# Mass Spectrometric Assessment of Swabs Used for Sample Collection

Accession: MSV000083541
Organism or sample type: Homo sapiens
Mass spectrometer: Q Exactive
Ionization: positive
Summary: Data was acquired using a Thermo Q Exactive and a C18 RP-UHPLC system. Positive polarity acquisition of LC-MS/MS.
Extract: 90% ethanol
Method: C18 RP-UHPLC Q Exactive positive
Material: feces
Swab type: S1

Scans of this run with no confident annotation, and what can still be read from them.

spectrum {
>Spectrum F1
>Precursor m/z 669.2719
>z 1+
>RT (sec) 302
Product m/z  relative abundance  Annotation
169.101  1.000  C13H13+
81.034  0.833  C5H5O+
95.049  0.830  C6H7O+
79.054  0.702  C6H7+
83.049  0.619  C5H7O+
227.143  0.540  C16H19O+
105.070  0.493  C8H9+
91.054  0.470  C7H7+
141.070  0.457  C11H9+
131.086  0.452  C10H11+
93.070  0.424  C7H9+
89.060  0.409  C4H9O2+
81.070  0.401  C6H9+
67.055  0.390  C5H7+
143.086  0.385  C11H11+
129.070  0.372  C10H9+
669.273  0.370  C30H46NaO15+ (precursor)
117.070  0.365  C9H9+
119.086  0.277  C9H11+
609.253  0.264  C28H42NaO13+ (C2H4O2 lost)
95.086  0.260  C7H11+
107.049  0.253  C7H7O+
97.065  0.237  C6H9O+
133.086  0.224
55.055  0.207  C4H7+
549.233  0.204  C28H37O11+
121.065  0.201  C8H9O+
157.101  0.200  C12H13+
109.065  0.192  C7H9O+
107.086  0.185  C8H11+
71.049  0.172  C4H7O+
149.096  0.172  C10H13O+
185.133  0.171  C14H17+
123.080  0.168  C8H11O+
133.101  0.168
145.102  0.166  C11H13+
}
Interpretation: Likely formula C30H46O15 ([M+Na]+, ion C30H46NaO15+). Another ion of the same compound would help confirm this. (p = 0.86)

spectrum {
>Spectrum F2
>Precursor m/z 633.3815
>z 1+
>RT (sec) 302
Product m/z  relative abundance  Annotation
633.383  1.000  C30H58NaO12+ (precursor)
81.034  0.482  C5H5O+
89.060  0.449  C4H9O2+
79.054  0.384  C6H7+
83.049  0.320  C5H7O+
81.070  0.268  C6H9+
133.086  0.227
87.044  0.222  C4H7O2+
105.070  0.222  C8H9+
95.049  0.216  C6H7O+
131.086  0.193  C10H11+
93.070  0.193  C7H9+
91.054  0.187  C7H7+
95.086  0.161  C7H11+
97.065  0.152  C6H9O+
67.055  0.137  C5H7+
73.029  0.133  C3H5O2+
119.086  0.130  C9H11+
117.070  0.126  C9H9+
55.055  0.121  C4H7+
107.049  0.109  C7H7O+
157.101  0.101  C12H13+
133.101  0.099
129.070  0.097  C10H9+
123.080  0.095  C8H11O+
71.049  0.093  C4H7O+
145.101  0.087  C11H13+
107.086  0.082  C8H11+
177.112  0.078
125.060  0.076  C7H9O2+
121.101  0.075  C9H13+
109.065  0.074  C7H9O+
121.065  0.069  C8H9O+
143.086  0.065  C11H11+
102.068  0.062
99.044  0.062  C5H7O2+
}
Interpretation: Likely formula C30H58O12 ([M+Na]+, ion C30H58NaO12+). Another ion of the same compound would help confirm this. (p = 0.73)

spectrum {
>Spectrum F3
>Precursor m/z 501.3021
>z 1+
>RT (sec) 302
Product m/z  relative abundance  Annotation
501.305  1.000  C24H46NaO9+ (precursor)
89.060  0.115  C4H9O2+
87.044  0.060  C4H7O2+
171.139  0.049  C10H19O2+
133.086  0.047
81.070  0.042  C6H9+
81.034  0.040  C5H5O+
95.086  0.039  C7H11+
79.054  0.024  C6H7+
105.070  0.024  C8H9+
83.049  0.024  C5H7O+
93.070  0.022  C7H9+
91.054  0.020  C7H7+
73.029  0.019  C3H5O2+
95.049  0.018  C6H7O+
67.055  0.018  C5H7+
201.127  0.017  C14H17O+
159.117  0.016  C12H15+
55.055  0.014  C4H7+
447.350  0.014
121.065  0.013  C8H9O+
107.086  0.013  C8H11+
133.101  0.012
279.157  0.011  C14H24NaO4+
143.086  0.011  C11H11+
99.080  0.011  C6H11O+
69.070  0.011  C5H9+
183.119  0.011
131.086  0.011  C10H11+
107.050  0.011  C7H7O+
81.009  0.010
135.117  0.010  C10H15+
121.102  0.010  C9H13+
316.188  0.010
71.050  0.010  C4H7O+
83.086  0.010  C6H11+
}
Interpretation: Likely formula C24H46O9 ([M+Na]+, ion C24H46NaO9+). Another ion of the same compound would help confirm this. (p = 0.88)

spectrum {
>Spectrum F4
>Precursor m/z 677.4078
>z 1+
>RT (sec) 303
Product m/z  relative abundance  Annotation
81.034  1.000  C5H5O+
677.410  0.743  C32H62NaO13+ (precursor)
79.054  0.688  C6H7+
89.060  0.612  C4H9O2+
83.049  0.609  C5H7O+
95.049  0.521  C6H7O+
91.054  0.439  C7H7+
105.070  0.438  C8H9+
131.086  0.432  C10H11+
81.070  0.394  C6H9+
93.070  0.394  C7H9+
67.055  0.322  C5H7+
117.070  0.278  C9H9+
107.049  0.274  C7H7O+
55.055  0.256  C4H7+
107.086  0.254  C8H11+
87.044  0.250  C4H7O2+
95.086  0.246  C7H11+
133.086  0.241
97.065  0.231  C6H9O+
123.081  0.204  C8H11O+
129.070  0.201  C10H9+
133.101  0.196
119.086  0.194  C9H11+
71.050  0.169  C4H7O+
133.065  0.164  C9H9O+
121.101  0.164  C9H13+
125.060  0.155  C7H9O2+
73.029  0.148  C3H5O2+
143.086  0.146  C11H11+
157.101  0.146  C12H13+
149.097  0.141  C10H13O+
145.101  0.136  C11H13+
109.065  0.115  C7H9O+
99.044  0.109  C5H7O2+
177.091  0.101  C11H13O2+
}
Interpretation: Likely formula C32H62O13 ([M+Na]+, ion C32H62NaO13+). Another ion of the same compound would help confirm this. (p = 0.73)

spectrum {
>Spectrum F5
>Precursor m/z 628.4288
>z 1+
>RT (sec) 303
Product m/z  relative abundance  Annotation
241.180  1.000  C14H25O3+
89.060  0.364  C4H9O2+
81.034  0.221  C5H5O+
79.054  0.182  C6H7+
83.049  0.168  C5H7O+
133.086  0.161
81.070  0.157  C6H9+
95.086  0.146  C7H11+
105.070  0.130  C8H9+
91.054  0.122  C7H7+
87.044  0.113  C4H7O2+
131.086  0.109  C10H11+
93.070  0.105  C7H9+
67.055  0.100  C5H7+
95.049  0.099  C6H7O+
107.085  0.079  C8H11+
129.070  0.076  C10H9+
73.029  0.071  C3H5O2+
119.086  0.068  C9H11+
117.070  0.068  C9H9+
97.065  0.065  C6H9O+
121.101  0.064  C9H13+
242.184  0.061
69.070  0.061  C5H9+
71.049  0.060  C4H7O+
133.102  0.058
109.065  0.056  C7H9O+
177.113  0.054
55.055  0.051  C4H7+
447.349  0.050  C28H47O4+
107.049  0.047  C7H7O+
123.081  0.044  C8H11O+
145.101  0.044  C11H13+
125.060  0.043  C7H9O2+
143.086  0.042  C11H11+
185.133  0.041  C14H17+
}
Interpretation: Tentative composition C30H62NO12+. (p = 0.65)

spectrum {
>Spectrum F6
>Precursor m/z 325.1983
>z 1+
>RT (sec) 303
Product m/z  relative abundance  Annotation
325.199  1.000  C16H30NaO5+ (precursor)
265.141  0.250  C13H22NaO4+ (C3H8O lost)
81.070  0.113  C6H9+
105.070  0.078  C8H9+
95.086  0.075  C7H11+
93.070  0.068  C7H9+
145.101  0.042  C11H13+
79.054  0.042  C6H7+
67.055  0.042  C5H7+
107.086  0.040  C8H11+
109.101  0.039  C8H13+
81.034  0.033  C5H5O+
71.049  0.031  C4H7O+
147.117  0.030  C11H15+
91.055  0.026  C7H7+
123.117  0.026  C9H15+
119.086  0.026  C9H11+
97.065  0.025  C6H9O+
87.044  0.025  C4H7O2+
121.101  0.024  C9H13+
264.168  0.024
133.101  0.024
221.150  0.023
117.070  0.022  C9H9+
95.050  0.022  C6H7O+
69.034  0.022  C4H5O+
196.085  0.021
322.752  0.019
73.028  0.017  C3H5O2+
}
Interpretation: Likely formula C16H30O5 ([M+Na]+, ion C16H30NaO5+). (p = 0.77)

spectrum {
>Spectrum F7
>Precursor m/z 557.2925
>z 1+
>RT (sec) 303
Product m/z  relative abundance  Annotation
557.294  1.000  C28H45O11+ (precursor)
89.060  0.308  C4H9O2+
59.050  0.210  C3H7O+
81.034  0.167  C5H5O+
133.086  0.150
79.055  0.136  C6H7+
87.044  0.133  C4H7O2+
81.070  0.130  C6H9+
115.076  0.125  C6H11O2+
225.185  0.119  C14H25O2+
83.050  0.115  C5H7O+
73.029  0.101  C3H5O2+
93.070  0.100  C7H9+
67.055  0.094  C5H7+
171.138  0.085  C10H19O2+
55.055  0.083  C4H7+
95.086  0.078  C7H11+
117.070  0.077  C9H9+
91.054  0.076  C7H7+
105.070  0.074  C8H9+
131.086  0.074  C10H11+
95.049  0.069  C6H7O+
117.091  0.067  C6H13O2+
107.086  0.062  C8H11+
103.039  0.061  C4H7O3+
97.065  0.058  C6H9O+
119.086  0.050  C9H11+
169.123  0.031  C10H17O2+
102.068  0.030
107.049  0.029  C7H7O+
69.034  0.028  C4H5O+
129.069  0.026  C10H9+
109.065  0.026  C7H9O+
169.101  0.026  C13H13+
99.044  0.026  C5H7O2+
447.346  0.025
}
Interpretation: Tentative composition C28H45O11+. A better scan would help confirm this. (p = 0.74)

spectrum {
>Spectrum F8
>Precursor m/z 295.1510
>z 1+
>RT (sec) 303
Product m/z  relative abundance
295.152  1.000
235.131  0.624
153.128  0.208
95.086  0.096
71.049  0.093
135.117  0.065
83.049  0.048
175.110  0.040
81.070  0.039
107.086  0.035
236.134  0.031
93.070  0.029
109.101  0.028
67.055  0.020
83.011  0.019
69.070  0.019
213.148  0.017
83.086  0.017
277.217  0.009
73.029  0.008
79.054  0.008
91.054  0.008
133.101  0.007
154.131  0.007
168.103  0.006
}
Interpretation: Precursor loses C2H4O2 to 235.131. Low-mass fragments fit 153.128 C10H17O+, 135.117 C10H15+, 107.086 C8H11+, 95.086 C7H11+, 83.049 C5H7O+, 81.070 C6H9+, 71.049 C4H7O+. No confident formula. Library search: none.

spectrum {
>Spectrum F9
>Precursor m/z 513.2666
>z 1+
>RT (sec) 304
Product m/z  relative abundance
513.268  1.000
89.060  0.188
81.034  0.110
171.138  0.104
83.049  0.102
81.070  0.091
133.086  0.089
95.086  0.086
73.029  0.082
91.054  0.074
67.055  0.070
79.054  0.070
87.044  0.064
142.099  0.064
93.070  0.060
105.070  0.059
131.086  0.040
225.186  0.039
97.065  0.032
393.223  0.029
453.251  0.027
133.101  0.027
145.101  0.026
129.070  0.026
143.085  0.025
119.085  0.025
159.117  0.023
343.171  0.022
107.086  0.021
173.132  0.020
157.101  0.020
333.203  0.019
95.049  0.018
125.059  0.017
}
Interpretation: Precursor loses C6H12O6 to 333.203. Low-mass fragments fit 173.132 C13H17+, 171.138 C10H19O2+, 159.117 C12H15+, 145.101 C11H13+, 143.085 C11H11+, 131.086 C10H11+, 129.070 C10H9+, 125.059 C7H9O2+, 119.085 C9H11+, 107.086 C8H11+, 105.070 C8H9+, 97.065 C6H9O+, 95.086 C7H11+, 95.049 C6H7O+, 93.070 C7H9+, 91.054 C7H7+, 89.060 C4H9O2+, 87.044 C4H7O2+, 83.049 C5H7O+, 81.070 C6H9+, 81.034 C5H5O+, 79.054 C6H7+, 73.029 C3H5O2+, 67.055 C5H7+. Candidate ion formulas, none certain: C24H42NaO10+, score 0.26. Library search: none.

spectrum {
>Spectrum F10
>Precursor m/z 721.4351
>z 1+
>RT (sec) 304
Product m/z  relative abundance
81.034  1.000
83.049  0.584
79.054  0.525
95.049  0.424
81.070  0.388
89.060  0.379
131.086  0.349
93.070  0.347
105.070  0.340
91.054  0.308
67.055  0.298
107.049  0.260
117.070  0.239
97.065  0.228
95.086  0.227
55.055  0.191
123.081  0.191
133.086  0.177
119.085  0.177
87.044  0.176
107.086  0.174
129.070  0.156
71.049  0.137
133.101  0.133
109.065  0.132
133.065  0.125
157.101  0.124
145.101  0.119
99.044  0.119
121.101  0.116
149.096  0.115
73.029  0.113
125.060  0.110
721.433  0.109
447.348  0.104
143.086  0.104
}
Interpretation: Low-mass fragments fit 157.101 C12H13+, 149.096 C10H13O+, 145.101 C11H13+, 143.086 C11H11+, 131.086 C10H11+, 129.070 C10H9+, 125.060 C7H9O2+, 123.081 C8H11O+, 121.101 C9H13+, 119.085 C9H11+, 117.070 C9H9+, 109.065 C7H9O+, 107.086 C8H11+, 107.049 C7H7O+, 105.070 C8H9+, 99.044 C5H7O2+, 97.065 C6H9O+, 95.086 C7H11+, 95.049 C6H7O+, 93.070 C7H9+, 91.054 C7H7+, 89.060 C4H9O2+, 87.044 C4H7O2+, 83.049 C5H7O+, 81.070 C6H9+, 81.034 C5H5O+, 79.054 C6H7+, 73.029 C3H5O2+, 71.049 C4H7O+, 67.055 C5H7+, 55.055 C4H7+. Candidate ion formulas, none certain: C36H65O14+, score 0.50. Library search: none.

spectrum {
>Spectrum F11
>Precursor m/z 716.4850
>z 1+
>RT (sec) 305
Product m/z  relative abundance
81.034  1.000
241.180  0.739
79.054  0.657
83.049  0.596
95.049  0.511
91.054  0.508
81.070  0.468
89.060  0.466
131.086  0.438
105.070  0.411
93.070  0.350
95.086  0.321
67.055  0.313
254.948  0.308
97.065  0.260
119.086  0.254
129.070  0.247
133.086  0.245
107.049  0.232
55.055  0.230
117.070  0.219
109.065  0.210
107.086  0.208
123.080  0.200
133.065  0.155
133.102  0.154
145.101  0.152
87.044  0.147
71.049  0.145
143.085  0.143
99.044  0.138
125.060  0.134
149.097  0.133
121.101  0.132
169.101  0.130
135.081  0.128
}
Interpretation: Candidate ion formulas, none certain: C38H71NO9P+, score 0.71. Top candidate: [M+H]+ of C38H70NO9P. Assuming C38H71NO9P+: main product ions: 241.180 C14H25O3+, 169.101 C13H13+, 149.097 C10H13O+, 145.101 C11H13+, 143.085 C11H11+, 135.081 C9H11O+, 133.065 C9H9O+, 131.086 C10H11+, 129.070 C10H9+, 125.060 C7H9O2+, 123.080 C8H11O+, 121.101 C9H13+, 119.086 C9H11+, 117.070 C9H9+, 109.065 C7H9O+, 107.086 C8H11+, 107.049 C7H7O+, 105.070 C8H9+, 99.044 C5H7O2+, 97.065 C6H9O+, 95.086 C7H11+, 95.049 C6H7O+, 93.070 C7H9+, 91.054 C7H7+, 87.044 C4H7O2+, 83.049 C5H7O+, 81.070 C6H9+, 81.034 C5H5O+, 79.054 C6H7+, 71.049 C4H7O+, 67.055 C5H7+, 55.055 C4H7+. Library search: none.

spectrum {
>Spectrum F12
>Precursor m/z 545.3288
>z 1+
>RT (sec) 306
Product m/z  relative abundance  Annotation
545.331  1.000  C26H50NaO10+ (precursor)
89.060  0.269  C4H9O2+
81.034  0.159  C5H5O+
79.054  0.153  C6H7+
133.086  0.134
87.044  0.118  C4H7O2+
93.070  0.115  C7H9+
185.133  0.109  C14H17+
105.070  0.100  C8H9+
83.049  0.099  C5H7O+
131.086  0.092  C10H11+
95.086  0.092  C7H11+
73.029  0.086  C3H5O2+
91.054  0.083  C7H7+
81.070  0.082  C6H9+
119.086  0.077  C9H11+
67.055  0.076  C5H7+
117.070  0.075  C9H9+
95.049  0.074  C6H7O+
245.154  0.063  C16H21O2+
129.070  0.040  C10H9+
143.086  0.040  C11H11+
133.101  0.039
171.138  0.038  C10H19O2+
55.055  0.037  C4H7+
107.086  0.037  C8H11+
157.101  0.036  C12H13+
177.112  0.035
107.049  0.034  C7H7O+
143.070  0.033  C7H11O3+
145.101  0.032  C11H13+
103.039  0.030  C4H7O3+
69.070  0.029  C5H9+
71.049  0.028  C4H7O+
183.117  0.028  C14H15+
109.065  0.026  C7H9O+
}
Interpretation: Tentative composition C26H50NaO10+. Another ion of the same compound would help confirm this. (p = 0.71)

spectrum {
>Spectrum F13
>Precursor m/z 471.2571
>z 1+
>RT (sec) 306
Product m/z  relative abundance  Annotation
471.257  1.000  C24H39O9+ (precursor)
71.050  0.319  C4H7O+
275.109  0.288
89.060  0.160  C4H9O2+
97.065  0.122  C6H9O+
345.182  0.113
79.055  0.107  C6H7+
93.070  0.104  C7H9+
121.101  0.095  C9H13+
95.086  0.093  C7H11+
413.251  0.087
105.070  0.081  C8H9+
119.086  0.081  C9H11+
147.117  0.079  C11H15+
131.085  0.079  C10H11+
81.070  0.072  C6H9+
107.086  0.072  C8H11+
91.054  0.071  C7H7+
83.049  0.065  C5H7O+
161.133  0.060  C12H17+
133.101  0.058
171.117  0.058  C13H15+
81.034  0.056  C5H5O+
145.102  0.056  C11H13+
67.055  0.053  C5H7+
133.065  0.051  C9H9O+
159.117  0.035  C12H15+
157.101  0.034  C12H13+
231.174  0.033  C16H23O+
117.070  0.032  C9H9+
171.139  0.031  C10H19O2+
73.028  0.030  C3H5O2+
135.117  0.030  C10H15+
123.080  0.029  C8H11O+
133.085  0.028
55.055  0.027  C4H7+
}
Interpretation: Tentative composition C24H39O9+. A better scan would help confirm this. (p = 0.79)

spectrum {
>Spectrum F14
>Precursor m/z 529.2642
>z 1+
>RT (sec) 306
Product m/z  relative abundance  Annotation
171.117  1.000  C13H15+
95.049  0.596  C6H7O+
229.159  0.483  C16H21O+
89.060  0.413  C4H9O2+
169.102  0.389  C13H13+
131.086  0.387  C10H11+
129.070  0.380  C10H9+
211.149  0.364  C16H19+
143.086  0.344  C11H11+
171.138  0.312  C10H19O2+
79.054  0.301  C6H7+
91.054  0.297  C7H7+
93.070  0.295  C7H9+
67.055  0.292  C5H7+
155.086  0.289  C12H11+
145.101  0.265  C11H13+
105.070  0.264  C8H9+
117.070  0.244  C9H9+
119.086  0.238  C9H11+
87.044  0.209  C4H7O2+
81.070  0.208  C6H9+
83.049  0.193  C5H7O+
133.086  0.191
183.117  0.191  C14H15+
133.101  0.166
85.065  0.163  C5H9O+
95.086  0.161  C7H11+
107.086  0.156  C8H11+
157.102  0.151  C12H13+
159.117  0.144  C12H15+
185.133  0.139  C14H17+
81.034  0.139  C5H5O+
141.070  0.130  C11H9+
121.101  0.122  C9H13+
121.065  0.121  C8H9O+
149.096  0.108  C10H13O+
}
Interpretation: Likely formula C26H40O11 ([M+H]+, ion C26H41O11+). (p = 0.79)

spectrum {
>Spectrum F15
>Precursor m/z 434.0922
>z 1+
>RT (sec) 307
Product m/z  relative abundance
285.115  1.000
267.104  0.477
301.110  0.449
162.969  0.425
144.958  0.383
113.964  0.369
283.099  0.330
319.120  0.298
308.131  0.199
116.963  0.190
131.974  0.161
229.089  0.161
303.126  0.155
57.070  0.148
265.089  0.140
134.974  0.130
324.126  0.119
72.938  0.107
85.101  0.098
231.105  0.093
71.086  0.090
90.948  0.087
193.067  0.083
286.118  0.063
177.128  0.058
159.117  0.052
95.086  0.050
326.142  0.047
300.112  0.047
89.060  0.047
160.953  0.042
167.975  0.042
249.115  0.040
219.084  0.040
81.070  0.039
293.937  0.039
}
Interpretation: Reads as iron adduct ion (FeC16H28NO7S+). (p = 0.51)

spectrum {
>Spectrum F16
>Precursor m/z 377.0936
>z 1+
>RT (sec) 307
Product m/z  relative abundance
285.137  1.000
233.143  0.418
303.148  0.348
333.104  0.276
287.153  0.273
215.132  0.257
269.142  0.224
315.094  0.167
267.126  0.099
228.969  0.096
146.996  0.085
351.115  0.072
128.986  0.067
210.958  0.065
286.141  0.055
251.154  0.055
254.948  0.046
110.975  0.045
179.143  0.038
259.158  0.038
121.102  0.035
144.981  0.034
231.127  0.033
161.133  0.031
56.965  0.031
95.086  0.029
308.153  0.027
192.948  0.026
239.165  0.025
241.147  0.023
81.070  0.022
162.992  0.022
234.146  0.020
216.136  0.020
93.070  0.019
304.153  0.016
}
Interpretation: Reads as calcium adduct ion (CaC14H25O7S+). (p = 0.50)
